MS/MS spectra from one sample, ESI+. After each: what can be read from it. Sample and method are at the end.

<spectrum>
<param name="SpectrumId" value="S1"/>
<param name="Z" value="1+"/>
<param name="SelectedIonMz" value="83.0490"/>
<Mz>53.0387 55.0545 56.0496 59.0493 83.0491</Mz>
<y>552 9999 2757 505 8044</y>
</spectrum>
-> Ion C5H7O+, likely [M+H]+ of C5H6O; structure open. (p = 0.84). Retention time: 606 s.
Peak assignments: m/z 83.0491 precursor; m/z 55.0545 C4H7+ (loss of CO); m/z 53.0387 C4H5+ (loss of CH2O)

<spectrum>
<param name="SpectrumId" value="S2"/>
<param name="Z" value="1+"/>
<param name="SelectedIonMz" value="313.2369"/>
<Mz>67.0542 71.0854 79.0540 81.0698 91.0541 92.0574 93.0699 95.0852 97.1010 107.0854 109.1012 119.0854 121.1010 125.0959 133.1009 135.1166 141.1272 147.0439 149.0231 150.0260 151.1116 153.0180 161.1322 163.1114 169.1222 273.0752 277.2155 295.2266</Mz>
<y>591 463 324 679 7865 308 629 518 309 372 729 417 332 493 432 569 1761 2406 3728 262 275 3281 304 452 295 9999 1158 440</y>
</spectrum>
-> Tentative composition C18H33O4+. Retention time: 610 s.

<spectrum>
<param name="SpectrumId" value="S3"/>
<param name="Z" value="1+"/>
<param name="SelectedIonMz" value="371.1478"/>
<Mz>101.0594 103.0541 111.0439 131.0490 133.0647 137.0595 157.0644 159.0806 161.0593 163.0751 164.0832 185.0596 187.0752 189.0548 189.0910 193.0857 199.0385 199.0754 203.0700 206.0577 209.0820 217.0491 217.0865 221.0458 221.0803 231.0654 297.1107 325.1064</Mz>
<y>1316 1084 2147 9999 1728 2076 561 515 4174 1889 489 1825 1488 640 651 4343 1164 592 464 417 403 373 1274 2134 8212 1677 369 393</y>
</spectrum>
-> Tentative composition C21H23O6+. (p = 0.51). Retention time: 610 s.
Peak assignments: m/z 231.0654 C13H11O4+; m/z 221.0803 C12H13O4+; m/z 217.0865 C13H13O3+; m/z 203.0700 C12H11O3+; m/z 199.0754 C13H11O2+; m/z 199.0385 C12H7O3+; m/z 193.0857 C11H13O3+; m/z 189.0910 C12H13O2+; m/z 189.0548 C11H9O3+; m/z 187.0752 C12H11O2+; m/z 185.0596 C12H9O2+; m/z 163.0751 C10H11O2+; m/z 161.0593 C10H9O2+; m/z 159.0806 C11H11O+; m/z 157.0644 C11H9O+; m/z 137.0595 C8H9O2+; m/z 133.0647 C9H9O+; m/z 131.0490 C9H7O+; m/z 111.0439 C6H7O2+; m/z 103.0541 C8H7+; m/z 101.0594 C5H9O2+

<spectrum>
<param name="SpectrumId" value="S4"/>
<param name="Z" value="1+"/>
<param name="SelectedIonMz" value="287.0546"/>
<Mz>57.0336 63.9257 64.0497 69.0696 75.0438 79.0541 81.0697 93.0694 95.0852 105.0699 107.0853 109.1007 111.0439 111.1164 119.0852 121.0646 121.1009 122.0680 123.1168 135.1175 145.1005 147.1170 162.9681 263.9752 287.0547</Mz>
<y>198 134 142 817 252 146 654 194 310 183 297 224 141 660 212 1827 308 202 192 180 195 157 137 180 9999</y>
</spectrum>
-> Fragments with one fitting formula: 105.0699 C8H9+, 81.0697 C6H9+, 79.0541 C6H7+, 75.0438 C3H7O2+, 69.0696 C5H9+, 57.0336 C3H5O+. Retention time: 614 s.

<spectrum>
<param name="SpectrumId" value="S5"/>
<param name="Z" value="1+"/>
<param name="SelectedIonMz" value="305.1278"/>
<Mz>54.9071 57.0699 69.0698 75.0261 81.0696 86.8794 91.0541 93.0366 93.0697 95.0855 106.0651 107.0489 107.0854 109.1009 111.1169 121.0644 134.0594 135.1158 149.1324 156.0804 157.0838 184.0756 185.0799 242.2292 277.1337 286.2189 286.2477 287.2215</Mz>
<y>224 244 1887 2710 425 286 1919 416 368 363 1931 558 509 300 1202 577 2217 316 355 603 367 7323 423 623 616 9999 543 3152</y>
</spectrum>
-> Fragments with one fitting formula: 156.0804 C11H10N+, 121.0644 C8H9O+, 111.1169 C8H15+, 107.0854 C8H11+, 107.0489 C7H7O+, 106.0651 C7H8N+, 91.0541 C7H7+, 69.0698 C5H9+. Retention time: 617 s.

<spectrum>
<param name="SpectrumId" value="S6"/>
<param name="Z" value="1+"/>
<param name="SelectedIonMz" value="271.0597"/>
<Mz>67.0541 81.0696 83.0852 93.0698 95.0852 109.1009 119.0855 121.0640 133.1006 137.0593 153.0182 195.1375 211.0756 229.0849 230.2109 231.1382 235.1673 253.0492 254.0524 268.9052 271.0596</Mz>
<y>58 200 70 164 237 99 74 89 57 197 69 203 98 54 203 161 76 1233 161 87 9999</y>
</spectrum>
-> Composition C15H11O5+; not identified further. Retention time: 620 s.

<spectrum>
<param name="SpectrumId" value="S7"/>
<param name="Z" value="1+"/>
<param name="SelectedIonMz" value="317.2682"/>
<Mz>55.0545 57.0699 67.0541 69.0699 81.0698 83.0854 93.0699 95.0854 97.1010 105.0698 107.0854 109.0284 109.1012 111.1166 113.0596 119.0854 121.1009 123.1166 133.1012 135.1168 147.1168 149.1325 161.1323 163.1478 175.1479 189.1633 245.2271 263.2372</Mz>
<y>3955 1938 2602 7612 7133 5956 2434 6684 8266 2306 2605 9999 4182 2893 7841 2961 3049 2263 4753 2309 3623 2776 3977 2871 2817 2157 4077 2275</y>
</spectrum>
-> Ion C18H37O4+, likely [M+H]+ of C18H36O4; structure open. Likely class: Fatty Acyls. (p = 0.97). Retention time: 625 s.
Peak assignments: m/z 263.2372 C18H31O+ (loss of 3 H2O); m/z 163.1478 C12H19+; m/z 161.1323 C12H17+; m/z 149.1325 C11H17+; m/z 147.1168 C11H15+; m/z 135.1168 C10H15+; m/z 133.1012 C10H13+; m/z 123.1166 C9H15+; m/z 121.1009 C9H13+; m/z 119.0854 C9H11+; m/z 113.0596 C6H9O2+; m/z 111.1166 C8H15+; m/z 109.1012 C8H13+; m/z 107.0854 C8H11+; m/z 105.0698 C8H9+; m/z 97.1010 C7H13+; m/z 95.0854 C7H11+; m/z 93.0699 C7H9+; m/z 83.0854 C6H11+; m/z 81.0698 C6H9+; m/z 69.0699 C5H9+; m/z 67.0541 C5H7+; m/z 57.0699 C4H9+; m/z 55.0545 C4H7+

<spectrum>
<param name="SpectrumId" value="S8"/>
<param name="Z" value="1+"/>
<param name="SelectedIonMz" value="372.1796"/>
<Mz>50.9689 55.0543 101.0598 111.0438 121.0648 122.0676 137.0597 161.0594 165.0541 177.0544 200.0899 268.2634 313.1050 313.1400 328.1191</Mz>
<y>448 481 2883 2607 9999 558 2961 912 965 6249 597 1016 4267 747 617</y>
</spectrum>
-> Tentative composition C21H26NO5+. (p = 0.80). Retention time: 626 s.
Peak assignments: m/z 177.0544 C10H9O3+; m/z 165.0541 C9H9O3+; m/z 161.0594 C10H9O2+; m/z 137.0597 C8H9O2+; m/z 121.0648 C8H9O+; m/z 111.0438 C6H7O2+; m/z 101.0598 C5H9O2+; m/z 55.0543 C4H7+

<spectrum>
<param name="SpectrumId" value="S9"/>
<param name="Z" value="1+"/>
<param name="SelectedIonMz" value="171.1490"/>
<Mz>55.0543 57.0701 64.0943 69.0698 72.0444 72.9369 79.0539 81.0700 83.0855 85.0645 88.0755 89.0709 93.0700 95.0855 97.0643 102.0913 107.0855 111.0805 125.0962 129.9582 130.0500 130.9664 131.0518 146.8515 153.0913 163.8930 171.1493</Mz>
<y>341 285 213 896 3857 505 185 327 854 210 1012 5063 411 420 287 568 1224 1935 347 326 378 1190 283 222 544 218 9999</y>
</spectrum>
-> [M+H]+ of C9H18N2O; best candidate, uncertain: 3-Cyclohexyl-1,1-dimethylurea, CN(C)C(=O)NC1CCCCC1. (p = 0.50). Retention time: 627 s.
Peak assignments: m/z 171.1493 precursor; m/z 125.0962 C8H13O+ (loss of CH6N2); m/z 111.0805 C7H11O+ (loss of C2H8N2); m/z 107.0855 C8H11+ (loss of CH8N2O); m/z 102.0913 C5H12NO+ (loss of C4H7N); m/z 97.0643 C6H9O+ (loss of C3H10N2); m/z 95.0855 C7H11+ (loss of C2H8N2O); m/z 93.0700 C7H9+ (loss of C2H10N2O); m/z 89.0709 C3H9N2O+ (loss of C6H10); m/z 88.0755 C4H10NO+ (loss of C5H9N); m/z 85.0645 C5H9O+ (loss of C4H10N2); m/z 83.0855 C6H11+ (loss of C3H8N2O); m/z 81.0700 C6H9+ (loss of C3H10N2O); m/z 72.0444 C3H6NO+ (loss of C6H13N); m/z 69.0698 C5H9+; m/z 57.0701 C4H9+; m/z 55.0543 C4H7+
Ranked candidates for C9H18N2O [M+H]+: 3-Cyclohexyl-1,1-dimethylurea, CN(C)C(=O)NC1CCCCC1 0.50; N,N,4,4,6-pentamethyl-5,6-dihydro-1,3-oxazin-2-amine, CC1CC(C)(C)N=C(N(C)C)O1 0.03; other 0.47

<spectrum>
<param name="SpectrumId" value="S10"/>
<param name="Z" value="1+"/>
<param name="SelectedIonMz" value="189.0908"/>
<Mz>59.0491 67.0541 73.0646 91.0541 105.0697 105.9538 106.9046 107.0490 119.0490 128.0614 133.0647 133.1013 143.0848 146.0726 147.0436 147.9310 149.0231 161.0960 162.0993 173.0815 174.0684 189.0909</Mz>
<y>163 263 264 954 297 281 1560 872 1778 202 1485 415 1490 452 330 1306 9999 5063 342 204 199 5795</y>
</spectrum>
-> Tentative composition C12H13O2+. May be an in-source fragment. Retention time: 627 s.

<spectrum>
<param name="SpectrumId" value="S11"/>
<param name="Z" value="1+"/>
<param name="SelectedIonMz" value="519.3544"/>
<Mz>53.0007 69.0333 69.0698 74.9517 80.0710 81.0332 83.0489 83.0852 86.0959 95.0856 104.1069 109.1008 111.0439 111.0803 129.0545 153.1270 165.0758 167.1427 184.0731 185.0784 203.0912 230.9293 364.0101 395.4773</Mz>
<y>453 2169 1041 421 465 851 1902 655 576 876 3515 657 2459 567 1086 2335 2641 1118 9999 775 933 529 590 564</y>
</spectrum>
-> Fragments with one fitting formula: 167.1427 C11H19O+, 165.0758 C6H13O5+, 153.1270 C10H17O+, 129.0545 C6H9O3+, 111.0803 C7H11O+, 111.0439 C6H7O2+, 109.1008 C8H13+, 104.1069 C5H14NO+, 95.0856 C7H11+, 86.0959 C5H12N+, 83.0852 C6H11+, 83.0489 C5H7O+, 81.0332 C5H5O+, 69.0698 C5H9+, 69.0333 C4H5O+. Retention time: 629 s.

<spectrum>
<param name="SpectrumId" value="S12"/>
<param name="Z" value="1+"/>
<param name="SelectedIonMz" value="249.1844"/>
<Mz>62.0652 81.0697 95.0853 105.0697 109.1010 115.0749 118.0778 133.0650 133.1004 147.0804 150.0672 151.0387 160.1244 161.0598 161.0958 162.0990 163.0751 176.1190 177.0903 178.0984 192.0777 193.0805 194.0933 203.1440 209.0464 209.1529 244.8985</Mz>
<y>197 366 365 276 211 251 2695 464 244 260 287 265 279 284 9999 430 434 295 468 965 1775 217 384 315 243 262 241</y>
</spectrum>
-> Ion C16H25O2+, likely [M+H]+ of C16H24O2; structure open. (p = 0.73). Retention time: 631 s.
Peak assignments: m/z 177.0903 C11H13O2+ (loss of C5H12); m/z 163.0751 C10H11O2+ (loss of C6H14); m/z 161.0958 C11H13O+ (loss of C5H12O); m/z 133.0650 C9H9O+; m/z 118.0778 C9H10+•

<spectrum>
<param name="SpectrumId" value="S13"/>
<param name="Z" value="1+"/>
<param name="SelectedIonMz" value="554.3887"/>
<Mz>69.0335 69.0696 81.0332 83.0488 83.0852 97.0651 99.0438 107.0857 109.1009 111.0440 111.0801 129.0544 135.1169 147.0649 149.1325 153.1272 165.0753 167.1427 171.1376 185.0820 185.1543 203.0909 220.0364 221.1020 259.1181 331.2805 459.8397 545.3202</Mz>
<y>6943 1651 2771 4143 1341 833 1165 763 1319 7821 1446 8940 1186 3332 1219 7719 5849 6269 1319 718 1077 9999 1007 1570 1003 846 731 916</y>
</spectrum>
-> Tentative composition C27H56NO10+. (p = 0.51). Retention time: 632 s.
Peak assignments: m/z 259.1181 C12H19O6+; m/z 221.1020 C9H17O6+; m/z 203.0909 C9H15O5+; m/z 185.1543 C11H21O2+; m/z 171.1376 C10H19O2+; m/z 167.1427 C11H19O+; m/z 165.0753 C6H13O5+; m/z 153.1272 C10H17O+; m/z 149.1325 C11H17+; m/z 147.0649 C6H11O4+; m/z 135.1169 C10H15+; m/z 129.0544 C6H9O3+; m/z 111.0801 C7H11O+; m/z 111.0440 C6H7O2+; m/z 109.1009 C8H13+; m/z 107.0857 C8H11+; m/z 99.0438 C5H7O2+; m/z 97.0651 C6H9O+; m/z 83.0852 C6H11+; m/z 83.0488 C5H7O+; m/z 81.0332 C5H5O+; m/z 69.0696 C5H9+; m/z 69.0335 C4H5O+

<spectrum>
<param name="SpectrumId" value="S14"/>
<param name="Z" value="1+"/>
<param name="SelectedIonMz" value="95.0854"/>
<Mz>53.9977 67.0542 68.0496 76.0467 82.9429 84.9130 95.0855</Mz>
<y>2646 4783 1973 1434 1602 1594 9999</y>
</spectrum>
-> Tentative composition C7H11+. Retention time: 634 s.

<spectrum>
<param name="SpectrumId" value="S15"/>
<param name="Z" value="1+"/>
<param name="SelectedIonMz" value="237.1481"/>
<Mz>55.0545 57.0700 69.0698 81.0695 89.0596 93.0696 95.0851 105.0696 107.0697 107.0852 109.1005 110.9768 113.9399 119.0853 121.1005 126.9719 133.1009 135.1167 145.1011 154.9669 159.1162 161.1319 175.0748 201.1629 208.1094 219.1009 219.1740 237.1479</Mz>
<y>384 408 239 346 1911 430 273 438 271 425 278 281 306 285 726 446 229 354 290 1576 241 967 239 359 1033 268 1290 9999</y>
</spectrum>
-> Ion C14H21O3+, likely [M+H]+ of C14H20O3; structure open. (p = 0.85). Retention time: 643 s.
Peak assignments: m/z 237.1479 precursor; m/z 208.1094 C12H16O3+•; m/z 175.0748 C11H11O2+ (loss of C3H10O); m/z 161.1319 C12H17+ (loss of C2H4O3); m/z 159.1162 C12H15+ (loss of C2H6O3); m/z 145.1011 C11H13+ (loss of C3H8O3); m/z 135.1167 C10H15+; m/z 133.1009 C10H13+; m/z 121.1005 C9H13+; m/z 119.0853 C9H11+; m/z 109.1005 C8H13+; m/z 107.0852 C8H11+; m/z 107.0697 C4H11O3+; m/z 105.0696 C8H9+; m/z 95.0851 C7H11+; m/z 93.0696 C7H9+; m/z 81.0695 C6H9+; m/z 69.0698 C5H9+; m/z 57.0700 C4H9+; m/z 55.0545 C4H7+

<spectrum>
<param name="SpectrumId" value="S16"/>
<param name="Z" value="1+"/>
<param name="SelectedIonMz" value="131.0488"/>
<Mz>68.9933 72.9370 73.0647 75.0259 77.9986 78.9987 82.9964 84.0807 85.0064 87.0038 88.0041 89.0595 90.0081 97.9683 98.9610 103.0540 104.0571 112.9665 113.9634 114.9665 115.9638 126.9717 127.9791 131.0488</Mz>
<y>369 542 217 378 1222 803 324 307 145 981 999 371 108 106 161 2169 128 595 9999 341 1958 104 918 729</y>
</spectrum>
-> Composition C9H7O+; not identified further. May be an in-source fragment. Much of the strong signal is not assigned to this ion. Retention time: 646 s.

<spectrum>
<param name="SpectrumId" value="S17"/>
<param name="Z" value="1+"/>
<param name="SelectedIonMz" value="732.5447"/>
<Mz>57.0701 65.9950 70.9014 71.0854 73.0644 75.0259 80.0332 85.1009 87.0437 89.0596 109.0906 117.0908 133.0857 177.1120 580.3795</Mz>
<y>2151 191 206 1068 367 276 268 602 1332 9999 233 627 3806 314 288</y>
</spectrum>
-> [M+NH4]+ of C36H74O13; a weak lead is CCCCCCCCCCCCOCCOCCOCCOCCOCCOCCOCCOCCOCCOCCOCCOCCO or something close to it. Likely class: Organooxygen compounds. (p = 0.56). Retention time: 666 s.
Peak assignments: m/z 133.0857 C6H13O3+; m/z 117.0908 C6H13O2+; m/z 89.0596 C4H9O2+; m/z 87.0437 C4H7O2+; m/z 85.1009 C6H13+; m/z 71.0854 C5H11+; m/z 57.0701 C4H9+
Ranked candidates for C36H74O13 [M+NH4]+: CCCCCCCCCCCCOCCOCCOCCOCCOCCOCCOCCOCCOCCOCCOCCOCCO 0.56; other 0.44

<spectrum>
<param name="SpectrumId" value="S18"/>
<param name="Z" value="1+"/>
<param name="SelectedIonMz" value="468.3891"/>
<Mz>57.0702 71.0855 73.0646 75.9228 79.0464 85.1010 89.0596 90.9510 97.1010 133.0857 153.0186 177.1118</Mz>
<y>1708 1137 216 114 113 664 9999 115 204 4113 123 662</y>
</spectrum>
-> [M+NH4]+ of C24H50O7; a weak lead is Hexaethylene glycol monododecyl ether, CCCCCCCCCCCCOCCOCCOCCOCCOCCOCCO or something close to it. Likely class: Organooxygen compounds. (p = 0.55). Retention time: 684 s.
Peak assignments: m/z 85.1010 C6H13+; m/z 71.0855 C5H11+; m/z 57.0702 C4H9+
Ranked candidates for C24H50O7 [M+NH4]+: Hexaethylene glycol monododecyl ether, CCCCCCCCCCCCOCCOCCOCCOCCOCCOCCO 0.55; other 0.45

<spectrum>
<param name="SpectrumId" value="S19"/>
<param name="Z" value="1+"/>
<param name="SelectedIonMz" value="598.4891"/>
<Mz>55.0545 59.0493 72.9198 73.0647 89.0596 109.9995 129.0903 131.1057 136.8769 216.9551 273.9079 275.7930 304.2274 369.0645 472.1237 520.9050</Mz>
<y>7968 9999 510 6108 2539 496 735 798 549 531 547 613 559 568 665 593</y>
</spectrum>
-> Fragments with one fitting formula: 89.0596 C4H9O2+, 73.0647 C4H9O+, 59.0493 C3H7O+, 55.0545 C4H7+. Retention time: 693 s.

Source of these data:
Listed for the study as a whole: Bacteria, Fungi
Mass spectrometer: Q Exactive Plus
Preparation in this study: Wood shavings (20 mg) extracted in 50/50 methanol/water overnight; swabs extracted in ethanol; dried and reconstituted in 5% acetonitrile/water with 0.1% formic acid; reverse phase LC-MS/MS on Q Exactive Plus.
Extract: 50% methanol soak
Material: wood shavings extract
Method: reverse phase LC-MS/MS, Q Exactive Plus
Study: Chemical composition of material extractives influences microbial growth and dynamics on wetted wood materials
